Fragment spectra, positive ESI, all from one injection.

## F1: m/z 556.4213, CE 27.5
(521.3838 100%) [C31H53O6+ (H2O + NH3 lost)] (311.2582 84%) [C19H35O3+] (285.1700 52%) [C15H25O5+] (283.2634 51%) [C18H35O2+] (83.0862 47%) [C6H11+] (81.0342 45%) [C5H5O+] (211.1330 42%) [C12H19O3+] (69.0707 39%) [C5H9+] (193.1224 34%) [C12H17O2+] (55.0552 30%) [C4H7+] (81.0706 30%) [C6H9+] (97.1018 27%) [C7H13+] (67.0551 25%) [C5H7+] (85.0291 21%) [C4H5O2+] (57.0708 20%) [C4H9+] (93.0705 20%) [C7H9+] (79.0549 20%) [C6H7+] (95.0861 19%) [C7H11+] (91.0549 19%) [C7H7+] (105.0704 18%) [C8H9+] (89.0605 18%) (95.0496 16%) [C6H7O+] (119.0860 16%) [C9H11+] (503.3741 16%) [C31H51O5+ (2 H2O + NH3 lost)] (267.1602 14%) [C15H23O4+] (71.0863 14%) [C5H11+] (83.0501 13%) [C5H7O+] (57.0345 13%) [C3H5O+]
Best ion formula, uncertain: C31H58NO7+.

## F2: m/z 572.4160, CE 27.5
(311.2581 100%) [C19H35O3+] (537.3794 89%) [C31H53O7+ (H2O + NH3 lost)] (301.1646 67%) [C15H25O6+] (83.0862 35%) [C6H11+] (69.0707 34%) [C5H9+] (55.0551 33%) [C4H7+] (519.3680 33%) [C31H51O6+ (2 H2O + NH3 lost)] (163.1120 30%) [C11H15O+] (283.1539 26%) [C15H23O5+] (93.0705 26%) [C7H9+] (79.0550 23%) [C6H7+] (81.0707 23%) [C6H9+] (67.0551 21%) [C5H7+] (81.0342 21%) [C5H5O+] (97.1017 21%) [C7H13+] (209.1176 21%) [C12H17O3+] (135.1170 18%) [C10H15+] (57.0708 17%) [C4H9+] (145.1013 16%) [C11H13+] (83.0499 15%) [C5H7O+] (107.0859 15%) [C8H11+] (121.1013 13%) [C9H13+] (57.0344 13%) [C3H5O+] (227.1283 13%) [C12H19O4+] (91.0548 13%) [C7H7+] (153.1279 12%) [C10H17O+] (95.0861 11%) [C7H11+] (191.1067 11%) [C12H15O2+]
Best ion formula, uncertain: C31H58NO8+.

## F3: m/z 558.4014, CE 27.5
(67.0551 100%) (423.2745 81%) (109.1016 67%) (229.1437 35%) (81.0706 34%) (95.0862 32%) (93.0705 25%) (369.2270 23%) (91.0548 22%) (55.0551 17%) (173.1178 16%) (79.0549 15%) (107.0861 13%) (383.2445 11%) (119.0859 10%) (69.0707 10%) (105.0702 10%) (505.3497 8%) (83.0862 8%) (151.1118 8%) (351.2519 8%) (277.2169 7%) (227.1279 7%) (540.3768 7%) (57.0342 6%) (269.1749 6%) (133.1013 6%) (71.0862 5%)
Low-mass fragments fit 173.1178 C9H17O3+, 151.1118 C10H15O+, 133.1013 C10H13+, 119.0859 C9H11+, 109.1016 C8H13+, 107.0861 C8H11+, 105.0702 C8H9+, 95.0862 C7H11+, 93.0705 C7H9+, 91.0548 C7H7+, 83.0862 C6H11+, 81.0706 C6H9+, 79.0549 C6H7+, 71.0862 C5H11+. Often a marker: 91.0548 (benzyl or tropylium); isomers are possible.

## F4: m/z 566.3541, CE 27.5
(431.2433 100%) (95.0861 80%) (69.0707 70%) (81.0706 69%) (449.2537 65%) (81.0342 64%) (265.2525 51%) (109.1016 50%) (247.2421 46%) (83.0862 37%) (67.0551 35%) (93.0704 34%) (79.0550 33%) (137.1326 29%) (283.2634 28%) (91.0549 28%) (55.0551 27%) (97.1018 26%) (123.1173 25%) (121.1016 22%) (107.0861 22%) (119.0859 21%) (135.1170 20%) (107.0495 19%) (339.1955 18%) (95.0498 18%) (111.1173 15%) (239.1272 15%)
Low-mass fragments fit 137.1326 C10H17+, 135.1170 C10H15+, 123.1173 C9H15+, 121.1016 C9H13+, 119.0859 C9H11+, 111.1173 C8H15+, 109.1016 C8H13+, 107.0861 C8H11+, 107.0495 C7H7O+, 97.1018 C7H13+, 95.0861 C7H11+, 95.0498 C6H7O+, 93.0704 C7H9+, 91.0549 C7H7+, 83.0862 C6H11+, 81.0706 C6H9+, 81.0342 C5H5O+. Often a marker: 91.0549 (benzyl or tropylium); isomers are possible.

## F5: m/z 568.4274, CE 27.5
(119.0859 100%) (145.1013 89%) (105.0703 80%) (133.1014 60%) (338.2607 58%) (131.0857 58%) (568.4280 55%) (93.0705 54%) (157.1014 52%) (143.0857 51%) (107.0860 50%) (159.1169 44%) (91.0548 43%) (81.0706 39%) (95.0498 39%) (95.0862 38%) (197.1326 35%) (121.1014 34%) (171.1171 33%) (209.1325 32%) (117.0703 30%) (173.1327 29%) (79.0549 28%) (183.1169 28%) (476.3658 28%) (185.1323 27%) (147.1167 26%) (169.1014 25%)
Low-mass fragments fit 173.1327 C13H17+, 171.1171 C13H15+, 169.1014 C13H13+, 159.1169 C12H15+, 157.1014 C12H13+, 145.1013 C11H13+, 143.0857 C11H11+, 133.1014 C10H13+, 131.0857 C10H11+, 121.1014 C9H13+, 119.0859 C9H11+, 117.0703 C9H9+, 107.0860 C8H11+, 105.0703 C8H9+, 95.0862 C7H11+, 95.0498 C6H7O+, 93.0705 C7H9+, 91.0548 C7H7+, 81.0706 C6H9+, 79.0549 C6H7+. Often a marker: 91.0548 (benzyl or tropylium); isomers are possible. Formula candidates: C36H59NO2P+ (100% of fragment height).

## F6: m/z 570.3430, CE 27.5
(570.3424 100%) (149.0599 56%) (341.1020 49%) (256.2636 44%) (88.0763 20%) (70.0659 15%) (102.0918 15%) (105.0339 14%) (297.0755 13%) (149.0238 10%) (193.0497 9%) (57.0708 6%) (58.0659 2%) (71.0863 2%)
Formula candidates: C33H48NO7+ (77% of fragment height). If C33H48NO7+: main product ions: 341.1020 C19H17O6+, 256.2636 C16H34NO+, 193.0497 C10H9O4+, 149.0599 C9H9O2+, 149.0238 C8H5O3+, 105.0339 C7H5O+, 102.0918 C5H12NO+, 88.0763 C4H10NO+, 70.0659 C4H8N+, 57.0708 C4H9+.

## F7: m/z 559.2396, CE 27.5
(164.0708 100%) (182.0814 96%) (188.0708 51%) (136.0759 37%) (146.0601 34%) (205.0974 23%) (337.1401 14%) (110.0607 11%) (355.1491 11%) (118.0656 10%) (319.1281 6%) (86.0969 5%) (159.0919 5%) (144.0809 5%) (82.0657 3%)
Low-mass fragments fit 136.0759 C8H10NO+, 118.0656 C8H8N+, 110.0607 C6H8NO+, 86.0969 C5H12N+. Often a marker: 136.0759 (tyrosine immonium); isomers are possible. Formula candidates: C27H35N4O9+ (96% of fragment height).

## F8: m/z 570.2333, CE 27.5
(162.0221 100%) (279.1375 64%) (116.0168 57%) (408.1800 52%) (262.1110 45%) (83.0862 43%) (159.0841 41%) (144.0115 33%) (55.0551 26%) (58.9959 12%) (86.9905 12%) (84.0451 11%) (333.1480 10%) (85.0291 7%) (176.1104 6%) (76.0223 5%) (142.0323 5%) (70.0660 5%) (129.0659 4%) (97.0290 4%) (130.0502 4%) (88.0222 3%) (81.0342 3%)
Low-mass fragments fit 85.0291 C4H5O2+, 84.0451 C4H6NO+, 83.0862 C6H11+. Formula candidates: C22H40N3O12S+ (86% of fragment height).

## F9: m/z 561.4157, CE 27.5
(529.3895 100%) [C33H53O5+ (CH4O lost)] (81.0707 33%) [C6H9+] (67.0551 28%) [C5H7+] (91.0549 23%) [C7H7+] (93.0706 23%) [C7H9+] (105.0704 21%) [C8H9+] (79.0550 19%) [C6H7+] (95.0862 19%) [C7H11+] (119.0860 18%) [C9H11+] (131.0860 17%) [C10H11+] (145.1015 16%) [C11H13+] (55.0552 13%) [C4H7+] (133.1014 12%) [C10H13+] (69.0708 12%) [C5H9+] (107.0861 11%) [C8H11+] (561.4207 11%) [C34H57O6+ precursor] (71.0500 11%) [C4H7O+] (437.3426 10%) (121.1016 9%) [C9H13+] (143.0857 9%) [C11H11+] (117.0702 9%) [C9H9+] (109.1018 8%) [C8H13+] (83.0862 7%) [C6H11+] (159.1171 7%) [C12H15+] (157.1012 7%) [C12H13+] (135.1169 6%) [C10H15+] (147.1170 6%) [C11H15+] (511.3782 6%) [C33H51O4+ (CH6O2 lost)]
Best ion formula, uncertain: C34H57O6+. Estimated probability 0.59.

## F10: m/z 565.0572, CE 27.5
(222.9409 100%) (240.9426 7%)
Reads as inorganic or metal-containing ion. Estimated probability 0.65.

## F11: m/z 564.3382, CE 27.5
(349.2373 100%) (81.0706 77%) [C6H9+] (275.2009 57%) [C18H27O2+] (367.2484 57%) [C21H35O5+] (67.0551 54%) [C5H7+] (79.0550 50%) [C6H7+] (269.1749 45%) [C15H25O4+] (93.0705 44%) [C7H9+] (107.0860 44%) [C8H11+] (91.0549 35%) [C7H7+] (69.0707 33%) [C5H9+] (105.0703 32%) [C8H9+] (133.1014 28%) [C10H13+] (95.0861 28%) [C7H11+] (119.0859 28%) [C9H11+] (255.1592 21%) [C14H23O4+] (145.1015 21%) [C11H13+] (55.0551 20%) [C4H7+] (159.1170 20%) [C12H15+] (97.0654 19%) [C6H9O+] (131.0855 19%) [C10H11+] (149.1330 17%) [C11H17+] (149.0963 16%) [C10H13O+] (83.0863 16%) [C6H11+] (117.0699 15%) [C9H9+] (121.1014 15%) [C9H13+] (81.0343 15%) [C5H5O+] (257.1907 15%) [C18H25O+]
Likely formula C27H46O11 ([M+NH4]+, ion C27H50NO11+). Estimated probability 0.96.

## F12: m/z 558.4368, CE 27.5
(313.2738 100%) [C19H37O3+] (523.4003 79%) [C31H55O6+ (H2O + NH3 lost)] (285.1697 69%) [C15H25O5+] (211.1330 63%) [C12H19O3+] (81.0343 45%) [C5H5O+] (57.0708 38%) [C4H9+] (193.1225 38%) [C12H17O2+] (81.0707 34%) [C6H9+] (67.0551 29%) [C5H7+] (71.0863 28%) [C5H11+] (83.0863 28%) [C6H11+] (91.0549 27%) [C7H7+] (95.0861 23%) [C7H11+] (267.1590 22%) [C15H23O4+] (55.0551 21%) [C4H7+] (95.0497 19%) [C6H7O+] (79.0550 18%) [C6H7+] (105.0704 18%) [C8H9+] (69.0707 17%) [C5H9+] (57.0345 17%) [C3H5O+] (93.0704 17%) [C7H9+] (505.3890 16%) [C31H53O5+ (2 H2O + NH3 lost)] (85.0290 16%) [C4H5O2+] (83.0497 13%) [C5H7O+] (119.0858 13%) [C9H11+] (157.1012 13%) [C12H13+] (85.1018 12%) [C6H13+] (175.1115 11%) [C12H15O+]
Best ion formula, uncertain: C31H60NO7+.

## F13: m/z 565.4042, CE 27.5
(119.0859 100%) [C9H11+] (565.4036 99%) [C40H53O2+ precursor] (145.1013 86%) [C11H13+] (121.1017 77%) [C9H13+] (105.0703 70%) [C8H9+] (233.1540 65%) [C15H21O2+] (95.0861 56%) [C7H11+] (81.0706 47%) [C6H9+] (93.0704 47%) [C7H9+] (157.1014 47%) [C12H13+] (109.1016 47%) [C8H13+] (107.0858 43%) [C8H11+] (133.1016 42%) [C10H13+] (67.0551 42%) [C5H7+] (91.0550 40%) [C7H7+] (131.0857 38%) [C10H11+] (143.0858 29%) [C11H11+] (197.1329 28%) [C15H17+] (167.1071 28%) [C10H15O2+] (173.1329 25%) [C13H17+] (147.1165 25%) [C11H15+] (299.2009 25%) [C20H27O2+] (209.1320 25%) (175.1488 24%) [C13H19+] (169.1020 24%) [C13H13+] (159.1175 24%) [C12H15+] (171.1170 23%) [C13H15+] (183.1170 23%) [C14H15+]
[M+H]+ of C40H52O2; a weak lead is CC(C#CC1=C(C)CC(O)CC1(C)C)=CC=CC(C)=CC=CC=C(C)C=CC=C(C)C#CC1C(C)=CC(O)CC1(C)C or something close to it. Class: Prenol lipids. Estimated probability 0.50.
Chance of each structure: violaxanthin, CC(C=CC=C(C)C=CC12OC1(C)CC(O)CC2(C)C)=CC=CC=C(C)C=CC=C(C)C=CC12OC1(C)CC(O)CC2(C)C as [M+H-2H2O]+, p=0.05; CC(C#CC1=C(C)CC(O)CC1(C)C)=CC=CC(C)=CC=CC=C(C)C=CC=C(C)C#CC1C(C)=CC(O)CC1(C)C as [M+H]+, p=0.05; something else, p=0.90

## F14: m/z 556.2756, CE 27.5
(91.0549 100%) [C7H7+] (85.0291 99%) [C4H5O2+] (69.0343 73%) [C4H5O+] (81.0342 73%) [C5H5O+] (127.0394 72%) [C6H7O3+] (129.0700 71%) [C10H9+] (153.0701 59%) [C12H9+] (115.0547 58%) [C9H7+] (67.0551 54%) [C5H7+] (79.0551 53%) [C6H7+] (109.0288 51%) [C6H5O2+] (128.0621 50%) [C10H8+•] (105.0703 50%) [C8H9+] (87.0085 49%) [C3H3O3+] (81.0705 49%) [C6H9+] (155.0855 46%) [C12H11+] (141.0702 46%) [C11H9+] (255.1742 46%) [C18H23O+] (97.0292 42%) [C5H5O2+] (107.0497 42%) [C7H7O+] (165.0698 41%) [C13H9+] (143.0857 41%) [C11H11+] (93.0706 37%) [C7H9+] (167.0860 34%) [C13H11+] (117.0704 31%) [C9H9+] (154.0776 31%) [C12H10+•] (131.0493 29%) [C9H7O+] (55.0551 28%) [C4H7+]
Best ion formula, uncertain: C27H42NO11+. Estimated probability 0.81.

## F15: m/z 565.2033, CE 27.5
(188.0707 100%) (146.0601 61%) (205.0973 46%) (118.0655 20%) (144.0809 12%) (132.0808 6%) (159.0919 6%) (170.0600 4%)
Formula candidates: C26H33N2O12+ (92% of fragment height). If C26H33N2O12+: assigned ions: 205.0973 C11H13N2O2+, 188.0707 C11H10NO2+, 170.0600 C11H8NO+, 159.0919 C10H11N2+, 146.0601 C9H8NO+, 144.0809 C10H10N+, 132.0808 C9H10N+, 118.0655 C8H8N+.

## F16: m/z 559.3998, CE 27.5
(93.0705 100%) [C7H9+] (67.0551 92%) [C5H7+] (79.0550 91%) [C6H7+] (541.3898 85%) [C34H53O5+ (H2O lost)] (81.0706 84%) [C6H9+] (91.0549 77%) [C7H7+] (335.2583 61%) [C21H35O3+] (281.1750 59%) [C16H25O4+] (95.0861 57%) [C7H11+] (105.0704 50%) [C8H9+] (147.1169 41%) [C11H15+] (119.0859 37%) [C9H11+] (107.0860 36%) [C8H11+] (55.0551 29%) [C4H7+] (171.1172 28%) [C13H15+] (207.1386 27%) [C13H19O2+] (95.0498 26%) [C6H7O+] (69.0707 22%) [C5H9+] (129.0701 22%) [C10H9+] (121.1015 21%) [C9H13+] (109.1018 19%) [C8H13+] (145.1014 15%) [C11H13+] (83.0862 15%) [C6H11+] (57.0344 14%) [C3H5O+] (83.0498 14%) [C5H7O+] (53.0395 14%) [C4H5+] (135.1171 14%) [C10H15+] (131.0854 13%) [C10H11+]
Best ion formula, uncertain: C34H55O6+. Estimated probability 0.81.

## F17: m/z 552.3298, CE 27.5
(184.0734 100%) [C5H15NO4P+] (86.0971 37%) [C5H12N+] (104.1074 31%) [C5H14NO+] (125.0000 23%) [C2H6O4P+] (552.3303 17%) [C26H51NO9P+ precursor] (60.0816 9%) [C3H10N+] (71.0738 4%) (534.3194 4%)
Tentatively the lipid LPC 18:2;O2 (C26H50NO9P, [M+H]+). Estimated probability 0.91.

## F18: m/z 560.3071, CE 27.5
(259.2060 100%) [C18H27O+] (85.0655 77%) [C5H9O+] (99.0810 73%) [C6H11O+] (525.2701 52%) [C27H41O10+ (H2O + NH3 lost)] (67.0552 16%) [C5H7+] (121.1015 13%) [C9H13+] (85.0291 13%) [C4H5O2+] (147.1171 13%) [C11H15+] (69.0344 12%) [C4H5O+] (119.0859 12%) [C9H11+] (127.0391 12%) [C6H7O3+] (81.0342 11%) [C5H5O+] (95.0862 9%) [C7H11+] (133.1013 9%) [C10H13+] (105.0702 8%) [C8H9+] (81.0706 8%) [C6H9+] (97.0290 8%) [C5H5O2+] (107.0861 8%) [C8H11+] (109.0290 8%) [C6H5O2+] (201.1641 7%) [C15H21+] (185.1330 7%) [C14H17+] (125.0965 6%) [C8H13O+] (55.0551 5%) [C4H7+] (57.0708 5%) [C4H9+] (175.1479 5%) [C13H19+] (109.1018 5%) [C8H13+] (93.0705 5%) [C7H9+] (165.1275 5%) [C11H17O+]
Best ion formula, uncertain: C27H46NO11+. Estimated probability 0.51.

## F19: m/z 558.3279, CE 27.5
(214.1803 100%) [C12H24NO2+] (116.1074 17%) [C6H14NO+] (258.1702 9%) [C13H24NO4+] (196.1698 7%) [C12H22NO+] (558.3319 7%) [C28H48NO10+ precursor] (71.0863 5%) [C5H11+] (460.2563 4%) [C22H38NO9+ (C6H10O lost)] (81.0706 4%) (86.0607 4%) (96.0813 4%)
Best ion formula, uncertain: C28H48NO10+. Estimated probability 0.57.

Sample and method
Study organism: Solanum nigrum
Mass spectrometer: Q Exactive
Title: Reference metabolome of Solanum nigrum, several tissues, redundant spectra removed
